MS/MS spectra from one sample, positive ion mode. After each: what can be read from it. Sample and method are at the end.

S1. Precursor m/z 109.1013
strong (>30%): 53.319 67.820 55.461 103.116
Composition C8H13+; not identified further. Possibly formed in the source. Much of the strong signal is not assigned to this ion. The spectrum may be mixed. Observed at 4.2 min. Energy setting: 30.

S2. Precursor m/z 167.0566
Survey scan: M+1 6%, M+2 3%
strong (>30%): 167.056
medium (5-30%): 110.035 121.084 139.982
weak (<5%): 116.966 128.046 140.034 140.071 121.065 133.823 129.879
[M+H]+ of C6H6N4O2, probably 1-Methylxanthine, Cn1c(=O)[nH]c2nc[nH]c2c1=O. This scan alone may not settle the call. (p = 0.82). Observed at 4.1 min. Energy setting: 30.
Candidates for C6H6N4O2 [M+H]+, with the chance of each: 1-Methylxanthine, Cn1c(=O)[nH]c2nc[nH]c2c1=O (0.82); not listed (0.18)
Peak assignments: 167.056: C6H7N4O2+ (precursor); 128.046: C4H6N3O2+; 110.035: C4H4N3O+

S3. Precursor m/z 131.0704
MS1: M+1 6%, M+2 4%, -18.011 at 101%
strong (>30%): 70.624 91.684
Ion formula probably C6H11O3+. This scan alone may not settle the call. Much of the strong signal is not assigned to this ion. Observed at 4.3 min. Energy setting: 30.

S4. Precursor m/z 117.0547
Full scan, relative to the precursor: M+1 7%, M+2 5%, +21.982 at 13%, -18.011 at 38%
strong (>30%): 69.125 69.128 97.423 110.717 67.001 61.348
Ion formula probably C5H9O3+. This scan alone may not settle the call. Much of the strong signal is not assigned to this ion. Observed at 4.1 min. Energy setting: 30.

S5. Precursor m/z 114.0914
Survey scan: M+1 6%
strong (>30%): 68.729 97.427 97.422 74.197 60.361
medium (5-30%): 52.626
Ion formula probably C6H12NO+. This scan alone may not settle the call. Much of the strong signal is not assigned to this ion. Observed at 4.2 min. Energy setting: 30.

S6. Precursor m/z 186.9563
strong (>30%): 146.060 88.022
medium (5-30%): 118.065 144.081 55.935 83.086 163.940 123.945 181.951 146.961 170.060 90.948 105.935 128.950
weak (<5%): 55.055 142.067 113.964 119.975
Reads as iron adduct ion (FeC4H5NO4+). (p = 0.97) The spectrum may be mixed. Observed at 4.3 min. Energy setting: 30.

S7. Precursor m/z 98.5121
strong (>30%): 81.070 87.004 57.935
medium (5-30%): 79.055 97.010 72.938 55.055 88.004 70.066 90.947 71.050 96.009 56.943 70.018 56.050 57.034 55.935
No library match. No confident formula. Observed at 4.1 min. Energy setting: 30.

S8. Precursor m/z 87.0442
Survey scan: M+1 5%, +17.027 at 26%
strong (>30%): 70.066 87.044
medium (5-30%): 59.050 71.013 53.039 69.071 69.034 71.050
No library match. No confident formula. Neutral losses: CO to 59.050. Small ions: 69.034 C4H5O+, 59.050 C3H7O+, 53.039 C4H5+. Observed at 4.0 min. Energy setting: 30.

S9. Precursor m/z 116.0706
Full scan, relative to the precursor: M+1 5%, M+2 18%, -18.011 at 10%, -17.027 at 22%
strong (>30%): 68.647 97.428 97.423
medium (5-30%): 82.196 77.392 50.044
Ion formula probably C5H10NO2+. This scan alone may not settle the call. Much of the strong signal is not assigned to this ion. Observed at 4.3 min. Energy setting: 30.

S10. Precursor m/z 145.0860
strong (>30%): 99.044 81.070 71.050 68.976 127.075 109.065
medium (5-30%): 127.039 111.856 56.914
Ion C7H13O3+, likely [M+H]+ of C7H12O3; structure open. (p = 0.88) The spectrum may be mixed. Observed at 4.2 min. Energy setting: 30.
Peak assignments: 127.075: C7H11O2+; 109.065: C7H9O+; 99.044: C5H7O2+; 81.070: C6H9+; 71.050: C4H7O+

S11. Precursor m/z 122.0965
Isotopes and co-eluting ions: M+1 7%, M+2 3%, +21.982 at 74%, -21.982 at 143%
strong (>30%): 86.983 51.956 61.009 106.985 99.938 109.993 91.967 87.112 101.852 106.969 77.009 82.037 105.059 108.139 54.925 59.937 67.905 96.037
Ion formula probably C8H12N+. Possibly formed in the source. Much of the strong signal is not assigned to this ion. Observed at 4.1 min. Energy setting: 30.

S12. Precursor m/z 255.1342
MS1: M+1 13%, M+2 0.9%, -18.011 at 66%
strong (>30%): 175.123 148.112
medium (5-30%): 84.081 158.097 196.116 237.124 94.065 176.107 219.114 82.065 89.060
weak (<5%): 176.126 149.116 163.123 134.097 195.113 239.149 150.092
[M+H]+ of C12H18N2O4; best candidate, uncertain: pyrraline, NC(CCCCn1c(C=O)ccc1CO)C(=O)O. (p = 0.54). Observed at 4.1 min. Energy setting: 30.
Candidates for C12H18N2O4 [M+H]+, with the chance of each: pyrraline, NC(CCCCn1c(C=O)ccc1CO)C(=O)O (0.54); not listed (0.46)
Peak assignments: 237.124: C12H17N2O3+; 219.114: C12H15N2O2+; 176.107: C11H14NO+; 175.123: C11H15N2+; 158.097: C11H12N+; 148.112: C10H14N+; 94.065: C6H8N+; 89.060: C4H9O2+; 84.081: C5H10N+; 82.065: C5H8N+

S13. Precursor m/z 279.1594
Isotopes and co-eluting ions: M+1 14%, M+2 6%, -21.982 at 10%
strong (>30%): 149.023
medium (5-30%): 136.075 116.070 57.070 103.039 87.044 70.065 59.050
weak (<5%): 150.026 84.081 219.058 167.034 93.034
Ion C16H23O4+, likely [M+H]+ of C16H22O4; structure open. (p = 0.82). Observed at 4.1 min. Energy setting: 30.
Candidates for C16H22O4 [M+H]+, with the chance of each: Diisobutyl phthalate, CC(C)COC(=O)c1ccccc1C(=O)OCC(C)C (0.23); Dibutyl phthalate, CCCCOC(=O)c1ccccc1C(=O)OCCCC (0.06); Octyl hydrogen phthalate, CCCCCCCCOC(=O)c1ccccc1C(=O)O (0.04); not listed (0.67)
Peak assignments: 149.023: C8H5O3+; 103.039: C4H7O3+; 87.044: C4H7O2+; 59.050: C3H7O+; 57.070: C4H9+

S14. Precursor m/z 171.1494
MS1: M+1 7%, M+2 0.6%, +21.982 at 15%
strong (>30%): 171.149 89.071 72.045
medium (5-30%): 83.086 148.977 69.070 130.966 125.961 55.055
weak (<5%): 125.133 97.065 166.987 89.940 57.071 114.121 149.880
Ion C9H19N2O+, likely [M+H]+ of C9H18N2O; structure open. (p = 0.88). Observed at 4.3 min. Energy setting: 30.
Candidates for C9H18N2O [M+H]+, with the chance of each: 3-Cyclohexyl-1,1-dimethylurea, CN(C)C(=O)NC1CCCCC1 (0.27); not listed (0.73)
Peak assignments: 171.149: C9H19N2O+ (precursor); 89.071: C3H9N2O+; 83.086: C6H11+; 72.045: C3H6NO+; 69.070: C5H9+; 55.055: C4H7+

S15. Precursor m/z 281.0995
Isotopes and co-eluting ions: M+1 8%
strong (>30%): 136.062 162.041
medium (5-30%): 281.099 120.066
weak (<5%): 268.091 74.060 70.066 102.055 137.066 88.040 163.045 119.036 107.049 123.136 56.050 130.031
[M+H]+ of C10H12N6O4; best candidate, uncertain: 3-hydroxy-2-(7H-purin-6-ylcarbamoylamino)butanoic acid, CC(O)C(NC(=O)Nc1ncnc2nc[nH]c12)C(=O)O. (p = 0.66). Observed at 4.3 min. Energy setting: 30.
Candidates for C10H12N6O4 [M+H]+, with the chance of each: 3-hydroxy-2-(7H-purin-6-ylcarbamoylamino)butanoic acid, CC(O)C(NC(=O)Nc1ncnc2nc[nH]c12)C(=O)O (0.66); not listed (0.34)
Peak assignments: 281.099: C10H13N6O4+ (precursor); 162.041: C6H4N5O+; 136.062: C5H6N5+; 120.066: C4H10NO3+

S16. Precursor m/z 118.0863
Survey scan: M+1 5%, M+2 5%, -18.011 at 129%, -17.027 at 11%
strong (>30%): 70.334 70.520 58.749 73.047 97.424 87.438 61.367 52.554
Ion formula probably C5H12NO2+. This scan alone may not settle the call. Much of the strong signal is not assigned to this ion. Observed at 4.2 min. Energy setting: 30.

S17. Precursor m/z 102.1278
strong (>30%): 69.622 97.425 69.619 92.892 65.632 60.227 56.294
Ion formula probably C6H16N+. This scan alone may not settle the call. Much of the strong signal is not assigned to this ion. The spectrum may be mixed. Observed at 4.1 min. Energy setting: 30.

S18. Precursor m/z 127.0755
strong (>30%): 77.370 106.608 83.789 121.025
Ion formula probably C7H11O2+. This scan alone may not settle the call. Much of the strong signal is not assigned to this ion. The spectrum may be mixed. Observed at 4.2 min. Energy setting: 30.

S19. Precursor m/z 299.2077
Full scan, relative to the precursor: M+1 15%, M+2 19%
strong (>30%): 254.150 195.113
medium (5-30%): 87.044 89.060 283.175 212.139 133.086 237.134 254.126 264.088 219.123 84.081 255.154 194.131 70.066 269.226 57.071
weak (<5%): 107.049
Ion formula probably C14H27N4O3+. (p = 0.70). Observed at 4.1 min. Energy setting: 30.
Peak assignments: 283.175: C13H23N4O3+; 254.150: C12H20N3O3+; 237.134: C11H17N4O2+; 212.139: C10H18N3O2+; 195.113: C10H15N2O2+; 107.049: C7H7O+; 87.044: C4H7O2+; 84.081: C5H10N+; 70.066: C4H8N+; 57.071: C4H9+

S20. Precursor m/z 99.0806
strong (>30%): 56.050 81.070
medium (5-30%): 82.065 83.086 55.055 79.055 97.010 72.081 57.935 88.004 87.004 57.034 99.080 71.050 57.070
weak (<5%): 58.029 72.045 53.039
Ion C6H11O+, likely [M+H]+ of C6H10O; structure open. The spectrum may be mixed. Observed at 4.3 min. Energy setting: 30.

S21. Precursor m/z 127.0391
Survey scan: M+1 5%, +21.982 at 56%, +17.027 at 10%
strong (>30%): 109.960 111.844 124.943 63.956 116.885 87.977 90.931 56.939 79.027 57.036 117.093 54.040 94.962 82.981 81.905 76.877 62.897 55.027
Composition C6H7O3+; not identified further. Another ion of the same compound would help confirm this. Much of the strong signal is not assigned to this ion. Observed at 4.1 min. Energy setting: 30.

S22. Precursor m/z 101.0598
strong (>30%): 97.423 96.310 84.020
Ion formula probably C5H9O2+. This scan alone may not settle the call. Much of the strong signal is not assigned to this ion. The spectrum may be mixed. Observed at 4.3 min. Energy setting: 30.

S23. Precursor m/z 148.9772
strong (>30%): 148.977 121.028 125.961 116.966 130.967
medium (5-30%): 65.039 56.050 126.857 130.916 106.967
Reads as inorganic or metal-containing ion. This scan alone may not settle the call. (p = 0.78) The spectrum may be mixed. Observed at 4.2 min. Energy setting: 30.

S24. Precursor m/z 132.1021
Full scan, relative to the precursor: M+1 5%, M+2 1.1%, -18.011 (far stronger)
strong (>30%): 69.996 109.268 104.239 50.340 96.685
Ion formula probably C6H14NO2+. This scan alone may not settle the call. Much of the strong signal is not assigned to this ion. Observed at 4.1 min. Energy setting: 30.

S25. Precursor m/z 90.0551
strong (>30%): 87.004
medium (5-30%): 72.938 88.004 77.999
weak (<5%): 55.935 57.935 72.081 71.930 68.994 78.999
Composition C3H8NO2+; not identified further. Much of the strong signal is not assigned to this ion. The spectrum may be mixed. Observed at 4.3 min. Energy setting: 30.

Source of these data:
Instrument: Thermo Scientific Q Exactive Plus
MassIVE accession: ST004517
